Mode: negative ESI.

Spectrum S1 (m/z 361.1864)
59.014 999 C2H3O2-
108.884 434
352.662 436
Call: The ion is C17H29O8-. Estimated probability 0.92. The spectrum may be mixed. Retention 1594 s. CE 30.

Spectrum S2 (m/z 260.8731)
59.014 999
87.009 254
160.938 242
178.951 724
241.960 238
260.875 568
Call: No formula scored well. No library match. The spectrum may be mixed. Retention 1594 s. CE 30.

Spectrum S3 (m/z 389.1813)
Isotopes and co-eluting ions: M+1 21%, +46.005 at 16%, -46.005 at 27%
58.800 151
59.014 999 C2H3O2-
165.879 153
177.902 163
Call: Best ion formula, uncertain: C18H29O9-. Estimated probability 0.85. Retention 1594 s. CE 30.

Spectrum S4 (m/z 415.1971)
59.014 999 C2H3O2-
108.664 249
169.085 221
195.452 211
320.554 231
Call: The ion is C20H31O9-. This scan alone may not settle the call. Estimated probability 0.94. The spectrum may be mixed. Retention 1594 s. CE 30.

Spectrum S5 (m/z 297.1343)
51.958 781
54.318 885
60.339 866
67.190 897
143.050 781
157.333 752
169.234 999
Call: Best ion formula, uncertain: C15H21O6-. This scan alone may not settle the call. Much of the strong signal is not assigned to this ion. The spectrum may be mixed. Retention 1595 s. CE 30.

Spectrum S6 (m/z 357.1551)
59.014 999 C2H3O2-
70.902 401
87.009 656 C3H3O3-
122.064 506
143.071 499 C7H11O3-
156.129 401
243.110 509
Call: Best ion formula, uncertain: C17H25O8-. Estimated probability 0.51. The spectrum may be mixed. Retention 1595 s. CE 30.

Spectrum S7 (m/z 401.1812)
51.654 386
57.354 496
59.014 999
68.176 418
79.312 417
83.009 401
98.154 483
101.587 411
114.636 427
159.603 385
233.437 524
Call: The ion is C19H29O9-. This scan alone may not settle the call. Much of the strong signal is not assigned to this ion. The spectrum may be mixed. Retention 1595 s. CE 30.

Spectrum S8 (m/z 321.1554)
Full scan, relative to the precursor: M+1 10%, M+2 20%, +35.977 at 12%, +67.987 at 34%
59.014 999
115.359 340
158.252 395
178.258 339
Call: The ion is C14H25O8-. This scan alone may not settle the call. Much of the strong signal is not assigned to this ion. Retention 1596 s. CE 30.

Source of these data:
Source: Caenorhabditis elegans
Acquired on: Thermo Orbitrap ID-X Tribrid
Sample: time: day 1 adult; genotype: osm-8(dr170) mutant; method: negative mode lipidomics, C18; material: whole worms (day 1 adults); medium: NGM plates with OP50, 51 mM NaCl; chromatography: Reversed phase; Thermo Accucore Vanquish C18+ UHPLC (100 x 2.1mm, 1.5um)
Title: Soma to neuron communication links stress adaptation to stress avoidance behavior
